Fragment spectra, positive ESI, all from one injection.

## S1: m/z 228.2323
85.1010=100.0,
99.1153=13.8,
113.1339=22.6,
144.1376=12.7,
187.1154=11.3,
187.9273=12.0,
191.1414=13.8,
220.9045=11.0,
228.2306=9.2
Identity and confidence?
C14H30NO+; most likely C14H29NO as [M+H]+. No structure assigned. (p = 0.70). RT 5.3 min.
Candidates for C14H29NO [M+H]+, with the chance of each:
- Tetradecanamide, CCCCCCCCCCCCCC(N)=O (0.30)
- something else (0.70)
Peak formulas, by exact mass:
- 228.2306 precursor
- 144.1376 C8H18NO+ (C6H12 lost)
- 85.1010 C6H13+ (C8H17NO lost)

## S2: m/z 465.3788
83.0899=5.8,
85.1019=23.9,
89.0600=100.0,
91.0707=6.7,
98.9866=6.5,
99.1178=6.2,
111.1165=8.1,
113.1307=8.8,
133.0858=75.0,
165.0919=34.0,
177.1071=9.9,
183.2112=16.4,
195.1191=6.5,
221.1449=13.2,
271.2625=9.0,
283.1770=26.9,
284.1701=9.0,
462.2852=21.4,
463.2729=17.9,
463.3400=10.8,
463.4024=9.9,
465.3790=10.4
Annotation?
C25H53O7+; most likely C25H52O7 as [M+H]+. No structure assigned. A better scan would help confirm this. (p = 0.92). RT 5.1 min.
Candidates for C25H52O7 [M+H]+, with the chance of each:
- CCCCCCCCCCCCCOCCOCCOCCOCCOCCOCCO (0.30)
- CC(C)CCCCCCCCCCOCCOCCOCCOCCOCCOCCO (0.04)
- something else (0.66)
Peak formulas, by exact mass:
- 465.3790 precursor
- 183.2112 C13H27+
- 165.0919 C10H13O2+
- 111.1165 C8H15+
- 99.1178 C7H15+
- 85.1019 C6H13+

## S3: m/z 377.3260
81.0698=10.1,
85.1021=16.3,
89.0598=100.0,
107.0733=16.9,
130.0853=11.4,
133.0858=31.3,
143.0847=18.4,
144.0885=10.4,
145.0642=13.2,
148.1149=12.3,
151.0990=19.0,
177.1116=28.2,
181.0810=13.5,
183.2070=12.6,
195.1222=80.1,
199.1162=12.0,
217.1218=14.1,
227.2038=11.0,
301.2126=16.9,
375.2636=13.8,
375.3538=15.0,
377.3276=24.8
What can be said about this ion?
C21H45O5+; most likely C21H44O5 as [M+H]+. No structure assigned. Class: Organooxygen compounds. (p = 0.84). RT 5.2 min.
Candidates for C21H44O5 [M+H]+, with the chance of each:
- 2-[2-[2-(2-tridecoxyethoxy)ethoxy]ethoxy]ethanol, CCCCCCCCCCCCCOCCOCCOCCOCCO (0.39)
- 2-[2-[2-[2-(11-methyldodecoxy)ethoxy]ethoxy]ethoxy]ethanol, CC(C)CCCCCCCCCCOCCOCCOCCOCCO (0.05)
- 2-[2-[2-(2-tridecan-7-yloxyethoxy)ethoxy]ethoxy]ethanol, CCCCCCC(CCCCCC)OCCOCCOCCOCCO (0.04)
- 2-[2-[2-(2-tridecan-6-yloxyethoxy)ethoxy]ethoxy]ethanol, CCCCCCCC(CCCCC)OCCOCCOCCOCCO (0.04)
- 2-[2-[2-(2-tridecan-5-yloxyethoxy)ethoxy]ethoxy]ethanol, CCCCCCCCC(CCCC)OCCOCCOCCOCCO (0.03)
- something else (0.45)
Peak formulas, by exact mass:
- 377.3276 precursor
- 195.1222 C8H19O5+ (C13H26 lost)
- 85.1021 C6H13+
- 81.0698 C6H9+

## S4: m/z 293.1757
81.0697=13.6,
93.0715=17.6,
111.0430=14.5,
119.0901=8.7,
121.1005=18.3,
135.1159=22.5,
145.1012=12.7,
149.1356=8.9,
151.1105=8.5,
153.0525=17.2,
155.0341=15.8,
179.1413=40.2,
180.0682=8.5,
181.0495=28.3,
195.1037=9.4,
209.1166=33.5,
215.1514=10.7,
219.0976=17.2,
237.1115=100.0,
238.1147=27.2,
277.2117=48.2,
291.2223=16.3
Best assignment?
Tentative composition C17H25O4+. A better scan would help confirm this. RT 4.5 min.

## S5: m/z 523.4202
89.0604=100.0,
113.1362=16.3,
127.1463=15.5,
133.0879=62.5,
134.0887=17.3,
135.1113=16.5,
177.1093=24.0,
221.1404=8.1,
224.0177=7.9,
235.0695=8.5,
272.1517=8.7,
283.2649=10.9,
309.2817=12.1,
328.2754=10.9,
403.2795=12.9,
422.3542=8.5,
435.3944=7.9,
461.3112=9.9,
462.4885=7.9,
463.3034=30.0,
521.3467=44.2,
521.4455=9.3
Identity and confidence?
Tentative composition C28H59O8+. RT 5.4 min.

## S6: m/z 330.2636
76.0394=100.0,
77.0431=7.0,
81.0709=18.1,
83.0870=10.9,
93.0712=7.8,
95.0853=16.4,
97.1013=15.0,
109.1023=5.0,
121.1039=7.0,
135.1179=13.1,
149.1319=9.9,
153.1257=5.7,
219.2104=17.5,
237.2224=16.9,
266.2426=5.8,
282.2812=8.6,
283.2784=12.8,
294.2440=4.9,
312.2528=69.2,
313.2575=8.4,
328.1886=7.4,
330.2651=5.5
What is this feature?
Tentatively 3-hydroxyhexadecanoyl glycine, CCCCCCCCCCCCCC(O)CC(=O)NCC(=O)O or a related isomer (C18H35NO4, [M+H]+). A better scan would help confirm this. (p = 0.54). RT 4.5 min.
Candidates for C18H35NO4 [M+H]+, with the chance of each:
- 3-hydroxyhexadecanoyl glycine, CCCCCCCCCCCCCC(O)CC(=O)NCC(=O)O (0.19)
- something else (0.81)
Peak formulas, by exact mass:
- 330.2651 precursor
- 294.2440 C18H32NO2+ (2 H2O lost)
- 237.2224 C16H29O+ (C2H7NO3 lost)
- 219.2104 C16H27+ (C2H9NO4 lost)
- 149.1319 C11H17+ (C7H19NO4 lost)
- 135.1179 C10H15+ (C8H21NO4 lost)
- 109.1023 C8H13+
- 97.1013 C7H13+
- 95.0853 C7H11+
- 81.0709 C6H9+
- 76.0394 C2H6NO2+

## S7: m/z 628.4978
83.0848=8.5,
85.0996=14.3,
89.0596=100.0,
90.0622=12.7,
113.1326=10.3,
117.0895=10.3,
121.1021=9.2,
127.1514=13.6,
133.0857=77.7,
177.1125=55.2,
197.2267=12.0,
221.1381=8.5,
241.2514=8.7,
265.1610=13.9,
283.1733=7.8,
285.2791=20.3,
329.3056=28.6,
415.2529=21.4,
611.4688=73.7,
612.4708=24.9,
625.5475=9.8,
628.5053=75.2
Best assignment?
By mass alone: 133.0857 C6H13O3+, 113.1326 C8H17+, 89.0596 C4H9O2+. RT 5.2 min.

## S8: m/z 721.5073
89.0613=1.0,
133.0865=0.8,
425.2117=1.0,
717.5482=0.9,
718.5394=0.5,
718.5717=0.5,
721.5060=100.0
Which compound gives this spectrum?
Ion formula C36H74NaO12+; adduct and structure open. Another ion of the same compound would help confirm this. RT 5.1 min.

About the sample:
Species: Homo sapiens
Instrument: maXis
Study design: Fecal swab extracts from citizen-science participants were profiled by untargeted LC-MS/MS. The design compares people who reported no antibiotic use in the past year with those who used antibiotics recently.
Material: feces (swab extract)
Method: RP C18 LC-MS/MS positive, maXis qTOF
Extract: 90% ethanol
Study: AMG 500 antibiotics 09222016
